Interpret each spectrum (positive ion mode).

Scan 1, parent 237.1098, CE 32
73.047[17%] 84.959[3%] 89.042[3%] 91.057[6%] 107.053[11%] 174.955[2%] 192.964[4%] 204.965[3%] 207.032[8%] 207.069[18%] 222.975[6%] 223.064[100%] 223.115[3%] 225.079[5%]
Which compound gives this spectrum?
Likely siloxane background ion. The spectrum may be mixed. tR 10.0 min.

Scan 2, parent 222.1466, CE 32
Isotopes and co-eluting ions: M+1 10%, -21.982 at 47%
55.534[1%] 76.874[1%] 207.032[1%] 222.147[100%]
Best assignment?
Likely siloxane background ion. A better scan would help confirm this. tR 10.0 min.

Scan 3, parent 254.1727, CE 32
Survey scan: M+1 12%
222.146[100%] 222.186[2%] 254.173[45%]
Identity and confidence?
Ion formula probably C12H25NNaO3+. A better scan would help confirm this. tR 10.0 min.
Peak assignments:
254.173 = C12H25NNaO3+ (precursor)
222.146 = C11H21NNaO2+

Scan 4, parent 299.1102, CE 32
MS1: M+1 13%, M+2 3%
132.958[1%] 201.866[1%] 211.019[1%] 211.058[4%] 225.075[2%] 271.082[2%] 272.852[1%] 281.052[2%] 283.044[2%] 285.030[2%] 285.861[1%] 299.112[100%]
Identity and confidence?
The ion is C12H20NaO7+. A better scan would help confirm this. tR 10.0 min.

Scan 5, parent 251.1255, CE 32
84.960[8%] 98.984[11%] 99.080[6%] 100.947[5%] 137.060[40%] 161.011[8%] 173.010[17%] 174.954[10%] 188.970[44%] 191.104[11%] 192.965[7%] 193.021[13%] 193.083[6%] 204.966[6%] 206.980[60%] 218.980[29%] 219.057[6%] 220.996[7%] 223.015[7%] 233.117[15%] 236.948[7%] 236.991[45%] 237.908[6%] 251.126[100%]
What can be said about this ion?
Ion formula probably C12H20NaO4+. This spectrum alone may not be enough to confirm it. Much of the strong signal is not assigned to this ion. The spectrum may be mixed. tR 10.0 min.

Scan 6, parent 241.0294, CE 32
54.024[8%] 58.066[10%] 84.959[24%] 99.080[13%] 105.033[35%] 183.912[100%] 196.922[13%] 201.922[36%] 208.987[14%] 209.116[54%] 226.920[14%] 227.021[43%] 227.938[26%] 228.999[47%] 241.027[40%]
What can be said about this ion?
The ion is C12H10NaO2S+. Another ion of the same compound would help confirm this. The spectrum may be mixed. tR 10.2 min.

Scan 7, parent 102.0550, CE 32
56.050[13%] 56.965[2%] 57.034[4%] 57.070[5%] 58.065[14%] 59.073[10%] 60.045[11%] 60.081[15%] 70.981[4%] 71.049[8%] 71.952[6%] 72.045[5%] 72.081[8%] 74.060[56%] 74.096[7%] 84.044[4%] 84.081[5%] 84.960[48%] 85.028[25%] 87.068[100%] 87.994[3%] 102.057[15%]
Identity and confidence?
Likely formula C4H7NO2 ([M+H]+, ion C4H8NO2+). The spectrum may be mixed. tR 10.2 min.

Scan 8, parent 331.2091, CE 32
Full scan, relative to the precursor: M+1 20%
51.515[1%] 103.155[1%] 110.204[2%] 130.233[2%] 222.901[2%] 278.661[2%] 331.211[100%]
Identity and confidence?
Ion formula probably C21H29O3+. The selected precursor is its M+2 isotope peak. tR 10.2 min.

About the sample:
Species: Homo sapiens
Acquired on: Thermo Q Exactive HF-X Orbitrap
Preparation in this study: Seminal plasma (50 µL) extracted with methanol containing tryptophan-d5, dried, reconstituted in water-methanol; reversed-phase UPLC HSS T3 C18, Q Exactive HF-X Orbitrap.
Sample: run type: standard; material: NIST SRM 1950 blood plasma; chromatography: Reversed phase; Acquity UPLC HSS T3 C18 (100 x 2.1mm, 1.8um)
Study: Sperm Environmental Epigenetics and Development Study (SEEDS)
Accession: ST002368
